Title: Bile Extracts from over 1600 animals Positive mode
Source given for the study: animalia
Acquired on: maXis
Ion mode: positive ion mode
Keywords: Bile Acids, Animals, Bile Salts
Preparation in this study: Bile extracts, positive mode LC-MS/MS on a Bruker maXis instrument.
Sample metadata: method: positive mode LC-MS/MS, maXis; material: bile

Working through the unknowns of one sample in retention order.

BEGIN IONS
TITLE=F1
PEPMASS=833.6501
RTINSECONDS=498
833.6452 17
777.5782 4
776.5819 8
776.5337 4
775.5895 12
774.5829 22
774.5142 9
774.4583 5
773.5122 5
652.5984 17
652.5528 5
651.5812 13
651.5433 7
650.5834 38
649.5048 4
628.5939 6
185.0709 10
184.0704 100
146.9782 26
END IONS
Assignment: The ion is C47H91N2NaO6P+.

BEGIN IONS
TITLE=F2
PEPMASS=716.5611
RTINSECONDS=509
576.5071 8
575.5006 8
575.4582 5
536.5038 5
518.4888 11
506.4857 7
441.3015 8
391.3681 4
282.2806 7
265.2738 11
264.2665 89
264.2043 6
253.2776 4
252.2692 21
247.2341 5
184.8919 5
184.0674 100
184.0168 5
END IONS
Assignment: The ion is C40H78NO9+. This scan alone may not settle the call.

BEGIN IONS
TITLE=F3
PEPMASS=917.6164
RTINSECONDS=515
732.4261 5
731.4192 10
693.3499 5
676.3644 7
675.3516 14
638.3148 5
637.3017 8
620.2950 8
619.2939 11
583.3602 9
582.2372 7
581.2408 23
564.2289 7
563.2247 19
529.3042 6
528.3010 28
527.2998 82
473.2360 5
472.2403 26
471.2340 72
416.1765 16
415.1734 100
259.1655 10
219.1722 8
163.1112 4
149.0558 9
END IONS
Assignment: Tentatively CC(C)(C)c1cc(CCC(=O)OCC(CO)(COC(=O)CCc2cc(C(C)(C)C)c(O)c(C(C)(C)C)c2)COC(=O)CCc2cc(C(C)(C)C)c(O)c(C(C)(C)C)c2)cc(C(C)(C)C)c1O (C56H84O10, [M+H]+). This scan alone may not settle the call. (p = 0.52).
Chance of each structure for C56H84O10 [M+H]+: CC(C)(C)c1cc(CCC(=O)OCC(CO)(COC(=O)CCc2cc(C(C)(C)C)c(O)c(C(C)(C)C)c2)COC(=O)CCc2cc(C(C)(C)C)c(O)c(C(C)(C)C)c2)cc(C(C)(C)C)c1O (0.52); something else (0.48)
Annotated peaks: 163.1112 = C11H15O+; 415.1734 = C23H27O7+; 527.2998 = C31H43O7+; 563.2247 = C32H35O9+; 583.3602 = C35H51O7+; 637.3017 = C36H45O10+; 675.3516 = C40H51O9+

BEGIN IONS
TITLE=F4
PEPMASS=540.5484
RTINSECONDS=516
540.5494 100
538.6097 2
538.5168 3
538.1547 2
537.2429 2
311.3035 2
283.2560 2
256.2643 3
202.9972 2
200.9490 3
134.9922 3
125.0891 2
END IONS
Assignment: Likely inorganic or metal-containing ion. This scan alone may not settle the call. (p = 0.69)

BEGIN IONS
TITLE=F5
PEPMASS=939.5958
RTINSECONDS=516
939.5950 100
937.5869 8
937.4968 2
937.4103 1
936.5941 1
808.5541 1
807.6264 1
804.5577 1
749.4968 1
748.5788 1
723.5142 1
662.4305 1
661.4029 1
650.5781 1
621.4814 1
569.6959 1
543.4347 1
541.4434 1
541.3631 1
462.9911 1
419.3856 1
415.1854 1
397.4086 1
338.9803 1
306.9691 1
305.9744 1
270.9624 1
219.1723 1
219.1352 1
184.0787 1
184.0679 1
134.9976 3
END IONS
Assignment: Ion formula probably C51H88O13P+. This scan alone may not settle the call.

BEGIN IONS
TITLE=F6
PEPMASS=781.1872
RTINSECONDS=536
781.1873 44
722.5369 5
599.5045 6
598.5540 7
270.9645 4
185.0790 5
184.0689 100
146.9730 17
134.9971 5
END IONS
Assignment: Likely siloxane background ion. This scan alone may not settle the call. (p = 0.93)

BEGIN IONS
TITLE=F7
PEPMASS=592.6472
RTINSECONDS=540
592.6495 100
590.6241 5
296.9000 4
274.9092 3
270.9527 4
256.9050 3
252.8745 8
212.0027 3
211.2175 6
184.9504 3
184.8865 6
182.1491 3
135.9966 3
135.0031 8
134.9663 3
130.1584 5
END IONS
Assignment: Likely inorganic or metal-containing ion. (p = 0.65)

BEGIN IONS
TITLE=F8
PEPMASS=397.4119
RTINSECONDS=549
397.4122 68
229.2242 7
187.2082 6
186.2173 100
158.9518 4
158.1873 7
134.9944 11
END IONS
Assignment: Ion formula probably C25H53N2O+. This scan alone may not settle the call. Much of the strong signal is not assigned to this ion.

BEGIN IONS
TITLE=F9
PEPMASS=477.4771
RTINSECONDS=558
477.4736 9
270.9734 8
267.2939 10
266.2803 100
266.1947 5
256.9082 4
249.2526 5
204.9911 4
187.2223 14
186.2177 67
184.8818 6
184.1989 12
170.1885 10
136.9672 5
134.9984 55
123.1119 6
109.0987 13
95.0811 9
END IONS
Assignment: Ion formula probably C31H61N2O+. This scan alone may not settle the call. Much of the strong signal is not assigned to this ion.

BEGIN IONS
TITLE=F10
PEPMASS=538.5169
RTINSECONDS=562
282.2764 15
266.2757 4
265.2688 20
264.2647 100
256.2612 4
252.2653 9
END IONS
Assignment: The ion is C34H68NO3+. This scan alone may not settle the call. Much of the strong signal is not assigned to this ion.

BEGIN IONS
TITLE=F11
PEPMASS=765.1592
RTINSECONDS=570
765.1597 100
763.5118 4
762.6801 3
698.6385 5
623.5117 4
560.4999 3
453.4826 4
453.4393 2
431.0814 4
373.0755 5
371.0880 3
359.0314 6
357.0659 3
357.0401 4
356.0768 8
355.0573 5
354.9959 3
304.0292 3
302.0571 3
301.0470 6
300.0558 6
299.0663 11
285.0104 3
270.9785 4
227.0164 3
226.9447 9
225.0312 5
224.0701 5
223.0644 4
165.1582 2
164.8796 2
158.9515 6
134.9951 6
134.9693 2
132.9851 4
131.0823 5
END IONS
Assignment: Likely siloxane background ion. This scan alone may not settle the call. (p = 0.91)

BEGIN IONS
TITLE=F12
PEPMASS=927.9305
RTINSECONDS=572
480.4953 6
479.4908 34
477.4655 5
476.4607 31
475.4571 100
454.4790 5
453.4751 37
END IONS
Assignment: Ion formula probably C58H120N4NaO2+. This ion alone may not settle the call. (p = 0.71).
Annotated peaks: 453.4751 = C29H61N2O+; 475.4571 = C29H60N2NaO+; 479.4908 = C31H63N2O+

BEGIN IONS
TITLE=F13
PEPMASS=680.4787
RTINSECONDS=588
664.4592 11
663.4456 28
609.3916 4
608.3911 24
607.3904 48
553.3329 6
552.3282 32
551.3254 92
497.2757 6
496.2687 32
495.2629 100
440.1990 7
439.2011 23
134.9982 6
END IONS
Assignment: Likely Tris(2,4-di-tert-butylphenyl)phosphate, CC(C)(C)c1ccc(OP(=O)(Oc2ccc(C(C)(C)C)cc2C(C)(C)C)Oc2ccc(C(C)(C)C)cc2C(C)(C)C)c(C(C)(C)C)c1 (C42H63O4P, [M+NH4]+). Likely class: Organic phosphoric acids and derivatives. (p = 0.80).
Chance of each structure for C42H63O4P [M+NH4]+: Tris(2,4-di-tert-butylphenyl)phosphate, CC(C)(C)c1ccc(OP(=O)(Oc2ccc(C(C)(C)C)cc2C(C)(C)C)Oc2ccc(C(C)(C)C)cc2C(C)(C)C)c(C(C)(C)C)c1 (0.80); something else (0.20)
Annotated peaks: 439.2011 = C26H32O4P+; 440.1990 = C25H31NO4P+; 495.2629 = C30H40O4P+; 551.3254 = C34H48O4P+; 607.3904 = C38H56O4P+ loss of C4H11N; 664.4592 = C42H65O4P+•

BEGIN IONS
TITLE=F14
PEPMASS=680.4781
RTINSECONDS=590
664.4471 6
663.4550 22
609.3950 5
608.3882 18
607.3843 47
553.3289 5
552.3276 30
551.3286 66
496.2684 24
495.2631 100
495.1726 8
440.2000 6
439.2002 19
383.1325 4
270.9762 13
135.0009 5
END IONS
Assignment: Likely Tris(2,4-di-tert-butylphenyl)phosphate, CC(C)(C)c1ccc(OP(=O)(Oc2ccc(C(C)(C)C)cc2C(C)(C)C)Oc2ccc(C(C)(C)C)cc2C(C)(C)C)c(C(C)(C)C)c1 (C42H63O4P, [M+NH4]+). Likely class: Organic phosphoric acids and derivatives. (p = 0.78).
Chance of each structure for C42H63O4P [M+NH4]+: Tris(2,4-di-tert-butylphenyl)phosphate, CC(C)(C)c1ccc(OP(=O)(Oc2ccc(C(C)(C)C)cc2C(C)(C)C)Oc2ccc(C(C)(C)C)cc2C(C)(C)C)c(C(C)(C)C)c1 (0.78); something else (0.22)
Annotated peaks: 439.2002 = C26H32O4P+; 440.2000 = C25H31NO4P+; 495.2631 = C30H40O4P+; 551.3286 = C34H48O4P+; 663.4550 = C42H64O4P+ loss of NH3; 664.4471 = C41H63NO4P+ loss of CH4

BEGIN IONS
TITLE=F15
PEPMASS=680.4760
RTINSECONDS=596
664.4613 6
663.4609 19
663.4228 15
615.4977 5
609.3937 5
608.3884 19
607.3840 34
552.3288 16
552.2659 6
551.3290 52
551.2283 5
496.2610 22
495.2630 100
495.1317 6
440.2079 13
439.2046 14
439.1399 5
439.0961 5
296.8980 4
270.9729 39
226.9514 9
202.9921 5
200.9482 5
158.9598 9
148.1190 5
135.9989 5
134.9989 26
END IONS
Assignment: Ion formula probably C42H67NO4P+. Likely class: Organic phosphoric acids and derivatives. This scan alone may not settle the call. (p = 0.84).
Annotated peaks: 439.2046 = C26H32O4P+; 440.2079 = C26H33O4P+•; 495.2630 = C30H40O4P+; 496.2610 = C29H39NO4P+; 551.3290 = C34H48O4P+; 608.3884 = C37H55NO4P+ loss of C5H12

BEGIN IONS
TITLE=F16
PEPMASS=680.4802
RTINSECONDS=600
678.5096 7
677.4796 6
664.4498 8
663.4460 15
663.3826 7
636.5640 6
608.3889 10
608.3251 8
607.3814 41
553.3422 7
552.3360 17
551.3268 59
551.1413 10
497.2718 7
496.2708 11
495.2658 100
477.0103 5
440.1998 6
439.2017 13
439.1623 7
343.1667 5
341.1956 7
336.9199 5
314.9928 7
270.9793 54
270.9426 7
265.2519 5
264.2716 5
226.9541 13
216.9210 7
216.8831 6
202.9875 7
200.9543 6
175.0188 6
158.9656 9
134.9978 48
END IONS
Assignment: Likely Tris(2,4-di-tert-butylphenyl)phosphate, CC(C)(C)c1ccc(OP(=O)(Oc2ccc(C(C)(C)C)cc2C(C)(C)C)Oc2ccc(C(C)(C)C)cc2C(C)(C)C)c(C(C)(C)C)c1 (C42H63O4P, [M+NH4]+). This scan alone may not settle the call. (p = 0.72).
Chance of each structure for C42H63O4P [M+NH4]+: Tris(2,4-di-tert-butylphenyl)phosphate, CC(C)(C)c1ccc(OP(=O)(Oc2ccc(C(C)(C)C)cc2C(C)(C)C)Oc2ccc(C(C)(C)C)cc2C(C)(C)C)c(C(C)(C)C)c1 (0.72); something else (0.28)
Annotated peaks: 265.2519 = C18H33O+; 439.2017 = C26H32O4P+; 440.1998 = C25H31NO4P+; 495.2658 = C30H40O4P+; 551.3268 = C34H48O4P+; 552.3360 = C34H49O4P+•; 608.3889 = C37H55NO4P+ loss of C5H12; 664.4498 = C41H63NO4P+ loss of CH4
